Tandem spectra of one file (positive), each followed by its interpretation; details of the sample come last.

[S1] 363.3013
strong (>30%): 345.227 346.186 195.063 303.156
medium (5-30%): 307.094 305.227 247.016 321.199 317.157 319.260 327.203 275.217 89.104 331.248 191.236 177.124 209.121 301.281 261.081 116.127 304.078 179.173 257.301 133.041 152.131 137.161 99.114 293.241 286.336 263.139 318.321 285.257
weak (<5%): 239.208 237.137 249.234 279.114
Ion formula probably C22H39N2O2+. This scan alone may not settle the call. Much of the strong signal is not assigned to this ion. tR 411 s.

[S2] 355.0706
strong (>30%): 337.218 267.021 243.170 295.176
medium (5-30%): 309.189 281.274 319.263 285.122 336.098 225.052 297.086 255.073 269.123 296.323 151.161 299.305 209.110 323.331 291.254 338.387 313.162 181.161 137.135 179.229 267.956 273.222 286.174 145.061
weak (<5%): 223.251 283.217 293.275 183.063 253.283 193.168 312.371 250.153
Likely siloxane background ion. This scan alone may not settle the call. tR 450 s.

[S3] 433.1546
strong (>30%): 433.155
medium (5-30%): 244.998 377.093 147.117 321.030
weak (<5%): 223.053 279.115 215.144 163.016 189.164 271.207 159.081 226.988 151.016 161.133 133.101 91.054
Precursor loses C4H8 to 377.093. Small ions: 147.117 C11H15+. Ranked ion formulas (unconfirmed): C19H31O7P2+ (score 0.43, explains 96%); C24H27NaO4P+ (score 0.12, explains 100%). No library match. tR 451 s.

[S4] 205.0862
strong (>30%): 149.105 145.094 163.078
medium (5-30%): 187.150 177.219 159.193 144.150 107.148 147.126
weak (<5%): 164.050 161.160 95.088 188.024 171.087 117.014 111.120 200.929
Ion formula probably C12H13O3+. This scan alone may not settle the call. Much of the strong signal is not assigned to this ion. tR 429 s.

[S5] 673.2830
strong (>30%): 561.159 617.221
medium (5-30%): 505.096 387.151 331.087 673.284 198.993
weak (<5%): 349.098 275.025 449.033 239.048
Precursor loses C4H8 to 617.221. Ranked ion formulas (unconfirmed): C33H46NaO13+ (score 0.29, explains 94%). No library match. tR 413 s.

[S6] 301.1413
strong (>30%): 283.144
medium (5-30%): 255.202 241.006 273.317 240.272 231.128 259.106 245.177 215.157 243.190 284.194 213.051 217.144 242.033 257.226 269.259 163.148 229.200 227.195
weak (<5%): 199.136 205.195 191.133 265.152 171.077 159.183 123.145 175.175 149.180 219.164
Composition C16H22NaO4+; not identified further. This ion alone may not settle the call. tR 464 s.

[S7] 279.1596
strong (>30%): 149.024 [C8H5O3+]
weak (<5%): 279.158 [C16H23O4+ precursor] 261.225 128.068 95.086 257.892 187.107 94.090 225.999 109.028 210.901 246.770
Tentatively Dibutyl phthalate, CCCCOC(=O)c1ccccc1C(=O)OCCCC or a related isomer (C16H22O4, [M+H]+). Likely class: Benzene and substituted derivatives. tR 447 s.
Possible structures for C16H22O4 [M+H]+ (probability): Dibutyl phthalate, CCCCOC(=O)c1ccccc1C(=O)OCCCC, p=0.51 | Diisobutyl phthalate, CC(C)COC(=O)c1ccccc1C(=O)OCC(C)C, p=0.07 | MEHP, CCCCC(CC)COC(=O)c1ccccc1C(=O)O, p=0.05 | not listed, p=0.37

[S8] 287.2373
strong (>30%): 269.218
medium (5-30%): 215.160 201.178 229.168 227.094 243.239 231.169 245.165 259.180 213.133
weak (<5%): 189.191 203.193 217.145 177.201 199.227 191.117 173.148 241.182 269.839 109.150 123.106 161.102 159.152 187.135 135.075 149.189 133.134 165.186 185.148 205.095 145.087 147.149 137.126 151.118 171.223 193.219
Ion formula probably C20H31O+. This scan alone may not settle the call. Much of the strong signal is not assigned to this ion. tR 420 s.

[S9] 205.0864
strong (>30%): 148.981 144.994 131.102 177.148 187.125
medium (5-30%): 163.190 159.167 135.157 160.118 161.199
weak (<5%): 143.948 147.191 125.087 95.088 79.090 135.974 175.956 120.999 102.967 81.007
Ion formula probably C12H13O3+. This scan alone may not settle the call. Much of the strong signal is not assigned to this ion. tR 458 s.

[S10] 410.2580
strong (>30%): 135.011 [C4H7O3S+] 120.996 [C3H5O3S+] 102.985 [C3H3O2S+]
medium (5-30%): 193.017 [C6H9O5S+] 207.033 [C7H11O5S+]
weak (<5%): 124.938 268.264 225.043 157.134
Ion formula probably C19H40NO6S+. tR 440 s.
Possible structures for C19H36O6S [M+NH4]+ (probability): CCCCCCCCCCCCOC(=O)CCS(=O)(=O)CCC(=O)OC (in silico), p=0.15 | not listed, p=0.85

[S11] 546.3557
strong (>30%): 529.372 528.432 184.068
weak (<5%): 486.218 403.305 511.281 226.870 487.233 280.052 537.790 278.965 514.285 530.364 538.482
Ion formula probably C28H53NO7P+. Much of the strong signal is not assigned to this ion. tR 423 s.

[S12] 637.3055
strong (>30%): 581.245 [C29H43O8P2+ (loss of C4H8)] 525.181 [C25H35O8P2+]
medium (5-30%): 393.088 [C15H23O8P2+] 637.307 [C33H51O8P2+ precursor] 337.025 [C11H15O8P2+]
weak (<5%): 469.119 [C21H27O8P2+] 147.117 239.048 295.110
Ion formula probably C33H51O8P2+. This ion alone may not settle the call. tR 475 s.

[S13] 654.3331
strong (>30%): 581.244 [C29H43O8P2+ (loss of C4H11N)] 637.307 [C33H51O8P2+ (loss of NH3)]
medium (5-30%): 525.181 [C25H35O8P2+] 598.270 [C29H46NO8P2+ (loss of C4H8)] 654.333 [C33H54NO8P2+ precursor] 369.184 [C19H30O5P+] 393.087 [C15H23O8P2+]
weak (<5%): 337.020 542.219 313.121 609.426 427.134 292.275 442.252 198.926 450.101 107.029 284.179 137.960 397.989
Ion formula probably C33H54NO8P2+. tR 465 s.

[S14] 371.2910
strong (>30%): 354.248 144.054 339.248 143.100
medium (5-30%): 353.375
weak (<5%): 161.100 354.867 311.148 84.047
Composition C20H39N2O4+; not identified further. This scan alone may not settle the call. Much of the strong signal is not assigned to this ion. tR 409 s.

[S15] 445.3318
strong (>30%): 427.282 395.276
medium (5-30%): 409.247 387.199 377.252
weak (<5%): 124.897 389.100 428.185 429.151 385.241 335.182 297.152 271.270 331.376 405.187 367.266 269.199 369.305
Composition C28H45O4+; not identified further. This scan alone may not settle the call. Much of the strong signal is not assigned to this ion. tR 422 s.

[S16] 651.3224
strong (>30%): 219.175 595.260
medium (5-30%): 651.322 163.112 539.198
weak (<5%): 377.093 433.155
Precursor loses C4H8 to 595.260. Ranked ion formulas (unconfirmed): C30H51O15+ (score 0.85, explains 100%). If right, neutral C30H50O15, [M+H]+. If C30H51O15+: assigned ions: 595.260 C26H43O15+, 539.198 C22H35O15+, 219.175 C15H23O+, 163.112 C11H15O+. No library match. tR 427 s.

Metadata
Organism or sample type: Homo sapiens
Mass spectrometer: LTQ Velos ETD
Material: cerebrospinal fluid
Method: lipidomics LC-MS/MS positive mode
Clinical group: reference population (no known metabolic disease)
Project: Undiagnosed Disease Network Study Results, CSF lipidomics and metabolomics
